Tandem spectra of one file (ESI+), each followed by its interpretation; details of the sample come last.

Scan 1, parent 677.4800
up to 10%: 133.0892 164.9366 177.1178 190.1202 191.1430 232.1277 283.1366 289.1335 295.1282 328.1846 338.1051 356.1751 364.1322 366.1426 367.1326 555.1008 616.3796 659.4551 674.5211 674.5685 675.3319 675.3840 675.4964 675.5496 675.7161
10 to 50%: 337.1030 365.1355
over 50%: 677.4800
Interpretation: Best ion formula, uncertain: C34H70NaO11+. Another ion of the same compound would help confirm this. Eluted at 416 s.

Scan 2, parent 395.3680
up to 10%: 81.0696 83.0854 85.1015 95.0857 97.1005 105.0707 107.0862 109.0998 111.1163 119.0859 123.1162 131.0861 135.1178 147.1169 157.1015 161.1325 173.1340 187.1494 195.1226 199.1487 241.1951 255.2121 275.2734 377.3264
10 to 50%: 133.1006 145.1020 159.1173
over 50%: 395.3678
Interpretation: Best ion formula, uncertain: C29H47+. Class: Steroids and steroid derivatives. (p = 0.88). Eluted at 417 s.
Structure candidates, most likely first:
  Ikshusterol, CCC(CCC(C)C1CCC2C3C(O)C=C4CC(O)CCC4(C)C3CCC12C)C(C)C as [M+H-2H2O]+, p=0.19
  Stigmast-4-ene-3,6-diol, CCC(CCC(C)C1CCC2C3CC(O)C4=CC(O)CCC4(C)C3CCC12C)C(C)C as [M+H-2H2O]+, p=0.04
  CCC(CCC(C)C1CCC2C3C=CC4=CC=CCC4(C)C3CCC12C)C(C)C as [M+H]+, p=0.04
  other, p=0.73
Peak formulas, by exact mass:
  81.0696: C6H9+
  83.0854: C6H11+
  85.1015: C6H13+
  95.0857: C7H11+
  97.1005: C7H13+
  105.0707: C8H9+
  107.0862: C8H11+
  111.1163: C8H15+
  119.0859: C9H11+
  123.1162: C9H15+
  131.0861: C10H11+
  133.1006: C10H13+
  135.1178: C10H15+
  145.1020: C11H13+
  147.1169: C11H15+
  157.1015: C12H13+
  159.1173: C12H15+
  161.1325: C12H17+
  199.1487: C15H19+
  241.1951: C18H25+
  275.2734: C20H35+
  395.3678: C29H47+ (precursor)

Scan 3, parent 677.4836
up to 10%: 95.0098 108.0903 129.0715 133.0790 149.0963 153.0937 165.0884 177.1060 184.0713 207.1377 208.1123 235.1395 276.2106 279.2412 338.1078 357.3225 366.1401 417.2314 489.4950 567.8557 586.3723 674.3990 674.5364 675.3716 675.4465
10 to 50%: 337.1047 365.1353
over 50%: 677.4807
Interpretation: Best ion formula, uncertain: C34H70NaO11+. Another ion of the same compound would help confirm this. Eluted at 417 s.

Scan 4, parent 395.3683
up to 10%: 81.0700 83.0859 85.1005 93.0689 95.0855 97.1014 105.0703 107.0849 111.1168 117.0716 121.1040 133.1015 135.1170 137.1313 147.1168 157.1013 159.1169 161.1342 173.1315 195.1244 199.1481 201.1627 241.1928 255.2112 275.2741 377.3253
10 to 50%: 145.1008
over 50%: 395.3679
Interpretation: Best ion formula, uncertain: C29H47+. Class: Steroids and steroid derivatives. (p = 0.88). Eluted at 418 s.
Structure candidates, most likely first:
  Ikshusterol, CCC(CCC(C)C1CCC2C3C(O)C=C4CC(O)CCC4(C)C3CCC12C)C(C)C as [M+H-2H2O]+, p=0.19
  Stigmast-4-ene-3,6-diol, CCC(CCC(C)C1CCC2C3CC(O)C4=CC(O)CCC4(C)C3CCC12C)C(C)C as [M+H-2H2O]+, p=0.04
  CCC(CCC(C)C1CCC2C3C=CC4=CC=CCC4(C)C3CCC12C)C(C)C as [M+H]+, p=0.04
  other, p=0.73
Peak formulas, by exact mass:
  81.0700: C6H9+
  83.0859: C6H11+
  85.1005: C6H13+
  95.0855: C7H11+
  97.1014: C7H13+
  105.0703: C8H9+
  107.0849: C8H11+
  111.1168: C8H15+
  133.1015: C10H13+
  135.1170: C10H15+
  145.1008: C11H13+
  147.1168: C11H15+
  157.1013: C12H13+
  159.1169: C12H15+
  199.1481: C15H19+
  255.2112: C19H27+
  275.2741: C20H35+
  395.3679: C29H47+ (precursor)

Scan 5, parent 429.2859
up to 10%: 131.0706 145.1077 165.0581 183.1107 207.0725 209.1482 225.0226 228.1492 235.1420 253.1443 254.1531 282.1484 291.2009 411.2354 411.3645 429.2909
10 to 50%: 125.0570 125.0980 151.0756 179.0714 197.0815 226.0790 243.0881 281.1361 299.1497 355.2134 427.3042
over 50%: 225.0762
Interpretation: C23H41O7+; most likely C23H40O7 as [M+H]+. No structure assigned. This scan alone may not settle the call. (p = 0.82). Eluted at 420 s.
Peak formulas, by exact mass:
  131.0706: C6H11O3+
  151.0756: C9H11O2+
  197.0815: C10H13O4+
  225.0762: C11H13O5+
  253.1443: C14H21O4+
  299.1497: C15H23O6+

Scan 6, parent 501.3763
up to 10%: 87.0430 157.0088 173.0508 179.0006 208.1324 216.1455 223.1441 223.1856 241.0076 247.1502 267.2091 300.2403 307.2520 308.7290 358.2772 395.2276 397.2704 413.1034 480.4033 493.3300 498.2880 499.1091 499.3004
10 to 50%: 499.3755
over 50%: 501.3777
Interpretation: Best ion formula, uncertain: C26H54NaO7+. Another ion of the same compound would help confirm this. Eluted at 420 s.

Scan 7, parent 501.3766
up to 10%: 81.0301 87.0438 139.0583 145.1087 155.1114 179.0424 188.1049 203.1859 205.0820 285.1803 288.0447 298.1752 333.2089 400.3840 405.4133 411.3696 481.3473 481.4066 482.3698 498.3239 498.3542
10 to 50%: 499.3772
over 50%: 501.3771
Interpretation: Best ion formula, uncertain: C26H54NaO7+. Another ion of the same compound would help confirm this. Eluted at 421 s.

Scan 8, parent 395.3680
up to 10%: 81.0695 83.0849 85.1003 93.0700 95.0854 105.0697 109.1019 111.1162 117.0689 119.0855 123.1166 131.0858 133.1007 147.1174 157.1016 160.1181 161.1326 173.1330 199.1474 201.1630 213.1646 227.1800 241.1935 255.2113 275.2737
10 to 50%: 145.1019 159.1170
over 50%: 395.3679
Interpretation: Best ion formula, uncertain: C29H47+. Class: Steroids and steroid derivatives. (p = 0.88). Eluted at 422 s.
Structure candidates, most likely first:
  Ikshusterol, CCC(CCC(C)C1CCC2C3C(O)C=C4CC(O)CCC4(C)C3CCC12C)C(C)C as [M+H-2H2O]+, p=0.19
  Stigmast-4-ene-3,6-diol, CCC(CCC(C)C1CCC2C3CC(O)C4=CC(O)CCC4(C)C3CCC12C)C(C)C as [M+H-2H2O]+, p=0.04
  CCC(CCC(C)C1CCC2C3C=CC4=CC=CCC4(C)C3CCC12C)C(C)C as [M+H]+, p=0.04
  other, p=0.73
Peak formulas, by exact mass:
  81.0695: C6H9+
  83.0849: C6H11+
  85.1003: C6H13+
  93.0700: C7H9+
  95.0854: C7H11+
  105.0697: C8H9+
  109.1019: C8H13+
  111.1162: C8H15+
  119.0855: C9H11+
  123.1166: C9H15+
  131.0858: C10H11+
  133.1007: C10H13+
  145.1019: C11H13+
  147.1174: C11H15+
  157.1016: C12H13+
  159.1170: C12H15+
  161.1326: C12H17+
  173.1330: C13H17+
  199.1474: C15H19+
  201.1630: C15H21+
  213.1646: C16H21+
  227.1800: C17H23+
  255.2113: C19H27+
  275.2737: C20H35+
  395.3679: C29H47+ (precursor)

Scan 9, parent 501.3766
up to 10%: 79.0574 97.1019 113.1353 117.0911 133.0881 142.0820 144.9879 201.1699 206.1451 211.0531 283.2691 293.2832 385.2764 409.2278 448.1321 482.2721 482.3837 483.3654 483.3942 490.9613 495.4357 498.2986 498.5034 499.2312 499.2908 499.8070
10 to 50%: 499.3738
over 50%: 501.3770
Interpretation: Best ion formula, uncertain: C26H54NaO7+. Another ion of the same compound would help confirm this. Eluted at 423 s.

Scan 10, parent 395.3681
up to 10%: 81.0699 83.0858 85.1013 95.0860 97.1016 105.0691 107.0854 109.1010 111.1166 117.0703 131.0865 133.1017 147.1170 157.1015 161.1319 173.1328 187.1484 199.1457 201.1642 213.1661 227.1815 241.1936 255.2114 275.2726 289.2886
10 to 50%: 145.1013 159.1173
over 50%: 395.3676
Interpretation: Best ion formula, uncertain: C29H47+. Class: Steroids and steroid derivatives. (p = 0.88). Eluted at 424 s.
Structure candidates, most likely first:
  Ikshusterol, CCC(CCC(C)C1CCC2C3C(O)C=C4CC(O)CCC4(C)C3CCC12C)C(C)C as [M+H-2H2O]+, p=0.19
  Stigmast-4-ene-3,6-diol, CCC(CCC(C)C1CCC2C3CC(O)C4=CC(O)CCC4(C)C3CCC12C)C(C)C as [M+H-2H2O]+, p=0.04
  CCC(CCC(C)C1CCC2C3C=CC4=CC=CCC4(C)C3CCC12C)C(C)C as [M+H]+, p=0.04
  other, p=0.73
Peak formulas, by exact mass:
  81.0699: C6H9+
  83.0858: C6H11+
  85.1013: C6H13+
  95.0860: C7H11+
  97.1016: C7H13+
  105.0691: C8H9+
  107.0854: C8H11+
  109.1010: C8H13+
  111.1166: C8H15+
  117.0703: C9H9+
  131.0865: C10H11+
  133.1017: C10H13+
  145.1013: C11H13+
  147.1170: C11H15+
  157.1015: C12H13+
  159.1173: C12H15+
  161.1319: C12H17+
  173.1328: C13H17+
  187.1484: C14H19+
  201.1642: C15H21+
  255.2114: C19H27+
  289.2886: C21H37+
  395.3676: C29H47+ (precursor)

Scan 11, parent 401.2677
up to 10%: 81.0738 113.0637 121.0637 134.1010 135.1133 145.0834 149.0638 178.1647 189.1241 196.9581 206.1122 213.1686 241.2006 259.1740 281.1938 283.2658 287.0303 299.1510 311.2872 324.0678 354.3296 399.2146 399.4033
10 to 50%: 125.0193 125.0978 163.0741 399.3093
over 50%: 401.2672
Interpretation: Best ion formula, uncertain: C23H38NaO4+. Another ion of the same compound would help confirm this. Eluted at 424 s.

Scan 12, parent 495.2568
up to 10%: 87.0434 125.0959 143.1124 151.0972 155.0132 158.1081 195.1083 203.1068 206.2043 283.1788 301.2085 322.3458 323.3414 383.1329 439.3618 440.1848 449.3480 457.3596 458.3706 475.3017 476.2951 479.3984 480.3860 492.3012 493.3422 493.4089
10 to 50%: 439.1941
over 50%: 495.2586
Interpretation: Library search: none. No confident formula. Mass differences fit C4H8 to 439.1941. Fragments with one fitting formula: 125.0959 C8H13O+. Eluted at 425 s.

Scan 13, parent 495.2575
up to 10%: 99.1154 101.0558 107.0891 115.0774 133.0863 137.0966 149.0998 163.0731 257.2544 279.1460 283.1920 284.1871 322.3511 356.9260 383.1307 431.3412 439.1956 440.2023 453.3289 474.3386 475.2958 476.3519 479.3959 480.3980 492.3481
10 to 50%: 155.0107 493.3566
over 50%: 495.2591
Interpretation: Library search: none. No confident formula. Mass differences fit C4H8 to 439.1956. Fragments with one fitting formula: 137.0966 C9H13O+, 133.0863 C6H13O3+. Eluted at 426 s.

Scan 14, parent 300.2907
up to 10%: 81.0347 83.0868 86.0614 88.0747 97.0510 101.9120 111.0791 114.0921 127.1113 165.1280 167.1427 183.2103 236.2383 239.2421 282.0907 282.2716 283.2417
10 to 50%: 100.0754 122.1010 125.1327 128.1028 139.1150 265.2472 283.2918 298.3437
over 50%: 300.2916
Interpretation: Best ion formula, uncertain: C18H38NO2+. Eluted at 428 s.

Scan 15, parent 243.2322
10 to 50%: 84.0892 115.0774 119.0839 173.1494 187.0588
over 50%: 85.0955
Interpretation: Best ion formula, uncertain: C15H31O2+. This scan alone may not settle the call. Eluted at 428 s.

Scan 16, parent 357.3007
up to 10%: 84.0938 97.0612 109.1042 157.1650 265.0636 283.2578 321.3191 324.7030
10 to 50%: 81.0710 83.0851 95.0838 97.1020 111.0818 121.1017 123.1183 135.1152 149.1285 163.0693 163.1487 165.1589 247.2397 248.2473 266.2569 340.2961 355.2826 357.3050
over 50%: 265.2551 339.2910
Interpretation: Ion formula C21H41O4+; adduct and structure open. Eluted at 429 s.

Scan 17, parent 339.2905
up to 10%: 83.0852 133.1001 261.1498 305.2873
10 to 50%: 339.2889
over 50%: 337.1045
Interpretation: Best ion formula, uncertain: C21H39O3+. This scan alone may not settle the call. Some main peaks are unassigned, so the spectrum may be mixed. Eluted at 431 s.

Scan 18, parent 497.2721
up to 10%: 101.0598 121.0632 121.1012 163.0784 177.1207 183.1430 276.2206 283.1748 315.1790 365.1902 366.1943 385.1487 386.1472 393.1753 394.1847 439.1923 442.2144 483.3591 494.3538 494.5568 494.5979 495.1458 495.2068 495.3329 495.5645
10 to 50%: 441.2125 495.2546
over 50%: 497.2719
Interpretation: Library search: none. No confident formula. Fragments with one fitting formula: 121.1012 C9H13+, 101.0598 C5H9O2+. Eluted at 432 s.

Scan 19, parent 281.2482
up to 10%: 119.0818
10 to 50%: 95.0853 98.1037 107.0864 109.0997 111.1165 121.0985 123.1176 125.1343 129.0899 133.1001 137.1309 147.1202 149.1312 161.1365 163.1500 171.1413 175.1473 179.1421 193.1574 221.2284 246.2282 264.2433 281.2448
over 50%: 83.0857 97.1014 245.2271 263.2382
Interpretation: Ion formula C18H33O2+; adduct and structure open. This scan alone may not settle the call. Eluted at 434 s.

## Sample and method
Species: Homo sapiens
Mass spectrometer: maXis
Study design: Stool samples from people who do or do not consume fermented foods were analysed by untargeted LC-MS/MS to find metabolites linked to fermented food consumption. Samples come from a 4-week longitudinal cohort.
Material: feces
Title: Danone fermentation study
MassIVE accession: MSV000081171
